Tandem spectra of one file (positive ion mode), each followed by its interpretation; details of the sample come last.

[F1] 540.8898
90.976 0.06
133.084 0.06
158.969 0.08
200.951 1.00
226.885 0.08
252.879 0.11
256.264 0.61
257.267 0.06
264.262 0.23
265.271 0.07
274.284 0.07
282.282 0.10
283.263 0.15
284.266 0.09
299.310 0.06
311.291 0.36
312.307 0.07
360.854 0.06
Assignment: Reads as inorganic or metal-containing ion. A better scan would help confirm this. Estimated probability 0.75. It comes off at 6.8 min.

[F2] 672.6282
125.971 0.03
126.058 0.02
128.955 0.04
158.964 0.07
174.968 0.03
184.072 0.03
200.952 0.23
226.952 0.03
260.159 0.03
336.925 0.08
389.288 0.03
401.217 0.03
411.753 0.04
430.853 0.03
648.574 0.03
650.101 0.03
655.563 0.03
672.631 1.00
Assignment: The ion is C42H83NNaO3+. Another ion of the same compound would help confirm this. It comes off at 6.8 min.

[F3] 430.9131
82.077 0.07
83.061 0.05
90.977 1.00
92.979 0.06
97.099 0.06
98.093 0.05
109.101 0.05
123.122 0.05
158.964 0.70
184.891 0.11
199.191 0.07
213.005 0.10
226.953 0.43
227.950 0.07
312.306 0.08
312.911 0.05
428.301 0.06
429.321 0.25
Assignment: Reads as inorganic or metal-containing ion. Estimated probability 0.80. It comes off at 6.8 min.

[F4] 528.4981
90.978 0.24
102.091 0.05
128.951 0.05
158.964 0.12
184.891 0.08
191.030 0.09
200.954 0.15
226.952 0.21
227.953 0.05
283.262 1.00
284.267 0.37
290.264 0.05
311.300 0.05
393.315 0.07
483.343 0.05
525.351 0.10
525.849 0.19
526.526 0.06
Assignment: Tentative composition C32H66NO4+. A better scan would help confirm this. Some main peaks are unassigned, so the spectrum may be mixed. It comes off at 6.8 min.

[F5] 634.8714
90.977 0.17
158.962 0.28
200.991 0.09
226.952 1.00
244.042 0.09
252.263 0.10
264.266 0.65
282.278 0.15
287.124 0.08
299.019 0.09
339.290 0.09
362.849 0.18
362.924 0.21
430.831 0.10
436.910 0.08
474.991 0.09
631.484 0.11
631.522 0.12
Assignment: Reads as inorganic or metal-containing ion. A better scan would help confirm this. Estimated probability 0.73. It comes off at 6.9 min.

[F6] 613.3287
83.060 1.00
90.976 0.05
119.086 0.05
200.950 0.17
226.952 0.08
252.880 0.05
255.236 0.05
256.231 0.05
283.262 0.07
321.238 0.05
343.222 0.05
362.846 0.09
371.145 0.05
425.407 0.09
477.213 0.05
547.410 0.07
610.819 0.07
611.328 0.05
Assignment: Tentative composition C34H37N12+. A better scan would help confirm this. Estimated probability 0.76. It comes off at 6.9 min.
Peak assignments: 119.086 = C9H11+ | 83.060 = C4H7N2+

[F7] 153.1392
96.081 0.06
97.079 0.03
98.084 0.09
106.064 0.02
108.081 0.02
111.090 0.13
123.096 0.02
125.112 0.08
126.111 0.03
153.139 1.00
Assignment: The ion is C9H17N2+. A better scan would help confirm this. It comes off at 6.9 min.

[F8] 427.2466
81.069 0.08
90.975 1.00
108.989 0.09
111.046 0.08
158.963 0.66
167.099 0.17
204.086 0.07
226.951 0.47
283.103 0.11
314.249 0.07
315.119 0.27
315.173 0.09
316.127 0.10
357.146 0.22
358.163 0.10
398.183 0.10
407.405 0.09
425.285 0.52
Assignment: Tentative composition C24H36NaO5+. A better scan would help confirm this. Some main peaks are unassigned, so the spectrum may be mixed. It comes off at 6.9 min.

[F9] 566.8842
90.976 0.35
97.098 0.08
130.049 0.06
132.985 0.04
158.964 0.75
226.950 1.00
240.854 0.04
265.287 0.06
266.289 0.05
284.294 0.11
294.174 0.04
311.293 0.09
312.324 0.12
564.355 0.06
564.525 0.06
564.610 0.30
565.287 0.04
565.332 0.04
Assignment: Reads as inorganic or metal-containing ion. Estimated probability 0.80. It comes off at 6.9 min.

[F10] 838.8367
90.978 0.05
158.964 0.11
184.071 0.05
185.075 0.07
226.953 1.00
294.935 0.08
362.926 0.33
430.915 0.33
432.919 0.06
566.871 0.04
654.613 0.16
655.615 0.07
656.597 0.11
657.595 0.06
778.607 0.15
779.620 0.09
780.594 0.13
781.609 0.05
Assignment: Likely salt cluster ion: C12H12O24Na13+. Estimated probability 0.58. It comes off at 7.0 min.

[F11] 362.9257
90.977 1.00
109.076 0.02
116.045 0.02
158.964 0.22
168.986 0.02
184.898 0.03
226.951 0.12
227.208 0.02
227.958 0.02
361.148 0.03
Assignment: Reads as inorganic or metal-containing ion. Estimated probability 0.80. It comes off at 7.0 min.

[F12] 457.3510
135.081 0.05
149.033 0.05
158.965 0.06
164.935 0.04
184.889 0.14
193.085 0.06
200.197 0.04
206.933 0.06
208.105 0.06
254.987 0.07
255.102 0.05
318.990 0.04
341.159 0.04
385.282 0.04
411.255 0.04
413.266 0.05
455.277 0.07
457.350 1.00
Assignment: By mass alone: 135.081 C9H11O+. Formula: undetermined. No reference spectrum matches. It comes off at 7.0 min.

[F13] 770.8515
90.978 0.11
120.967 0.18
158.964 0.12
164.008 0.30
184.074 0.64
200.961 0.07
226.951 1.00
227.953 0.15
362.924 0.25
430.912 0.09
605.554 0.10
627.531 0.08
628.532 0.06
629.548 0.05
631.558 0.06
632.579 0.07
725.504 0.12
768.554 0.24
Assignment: Likely salt cluster ion: C11H7O18F6Na10+. A better scan would help confirm this. Estimated probability 0.88. It comes off at 7.0 min.

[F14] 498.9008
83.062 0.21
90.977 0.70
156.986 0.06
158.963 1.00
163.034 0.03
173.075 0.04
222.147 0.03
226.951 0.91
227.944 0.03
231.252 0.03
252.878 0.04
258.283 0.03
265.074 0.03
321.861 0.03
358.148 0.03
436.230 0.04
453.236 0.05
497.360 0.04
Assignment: Likely salt cluster ion: C7H3O10F6Na6+. Estimated probability 0.96. It comes off at 7.0 min.

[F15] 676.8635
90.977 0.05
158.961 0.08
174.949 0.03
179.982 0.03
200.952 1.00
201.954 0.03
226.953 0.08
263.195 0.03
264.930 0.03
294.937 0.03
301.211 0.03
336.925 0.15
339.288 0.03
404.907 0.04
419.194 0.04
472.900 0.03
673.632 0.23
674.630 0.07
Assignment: Reads as inorganic or metal-containing ion. Estimated probability 0.65. It comes off at 7.0 min.

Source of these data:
Mass spectrometer: maXis
Extract: methanol
Strain: Prevotella melaninogenica D18
Method: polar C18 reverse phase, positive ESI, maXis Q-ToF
Time: 72 h anaerobic incubation
Medium: fecal culture medium with bile salts
Run type: medium control
Data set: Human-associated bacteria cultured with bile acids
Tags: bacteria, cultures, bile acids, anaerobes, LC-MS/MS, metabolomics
